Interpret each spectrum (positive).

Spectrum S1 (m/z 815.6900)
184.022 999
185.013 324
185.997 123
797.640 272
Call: Ion formula probably C47H94N2O6P+. What was isolated is the M+2 isotope of that ion. RT = 23.5 min

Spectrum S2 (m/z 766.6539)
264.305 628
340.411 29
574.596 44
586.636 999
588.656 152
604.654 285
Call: The ion is C46H88NO7+. A better scan would help confirm this. RT = 23.5 min

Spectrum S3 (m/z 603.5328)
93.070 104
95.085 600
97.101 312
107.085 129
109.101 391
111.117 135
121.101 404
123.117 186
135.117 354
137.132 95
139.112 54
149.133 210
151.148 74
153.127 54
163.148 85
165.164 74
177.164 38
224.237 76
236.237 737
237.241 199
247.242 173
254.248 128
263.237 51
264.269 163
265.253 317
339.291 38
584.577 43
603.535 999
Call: The ion is C39H71O4+. Class: Glycerolipids. RT = 23.5 min.
Assigned peaks: 603.535 C39H71O4+ (precursor) | 265.253 C18H33O+ | 263.237 C18H31O+ | 247.242 C18H31+ | 177.164 C13H21+ | 165.164 C12H21+ | 163.148 C12H19+ | 153.127 C10H17O+ | 151.148 C11H19+ | 149.133 C11H17+ | 139.112 C9H15O+ | 137.132 C10H17+ | 135.117 C10H15+ | 123.117 C9H15+ | 121.101 C9H13+ | 111.117 C8H15+ | 109.101 C8H13+ | 107.085 C8H11+ | 97.101 C7H13+ | 95.085 C7H11+ | 93.070 C7H9+

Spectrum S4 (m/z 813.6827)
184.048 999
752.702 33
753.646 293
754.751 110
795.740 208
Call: Ion formula probably C47H94N2O6P+. A better scan would help confirm this. RT = 23.7 min

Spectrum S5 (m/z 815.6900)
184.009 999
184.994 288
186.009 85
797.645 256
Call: Ion formula probably C47H94N2O6P+. What was isolated is the M+2 isotope of that ion. RT = 23.2 min

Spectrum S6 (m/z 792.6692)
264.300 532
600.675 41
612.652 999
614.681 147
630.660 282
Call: The ion is C48H90NO7+. A better scan would help confirm this. RT = 23.5 min

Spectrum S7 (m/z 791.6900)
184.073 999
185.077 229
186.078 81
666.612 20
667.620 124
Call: A weak lead: SM 40:0;O2, C45H93N2O6P, [M+H]+. What was isolated is the M+2 isotope of that ion. RT = 23.7 min

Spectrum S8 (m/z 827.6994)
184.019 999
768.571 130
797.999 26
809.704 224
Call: Ion formula probably C48H96N2O6P+. A better scan would help confirm this. RT = 23.7 min

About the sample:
Sample origin: Homo sapiens
Instrument: LTQ Velos ETD
Clinical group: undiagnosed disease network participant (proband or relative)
Method: LC-MS/MS lipidomics positive mode
Material: blood plasma
Project: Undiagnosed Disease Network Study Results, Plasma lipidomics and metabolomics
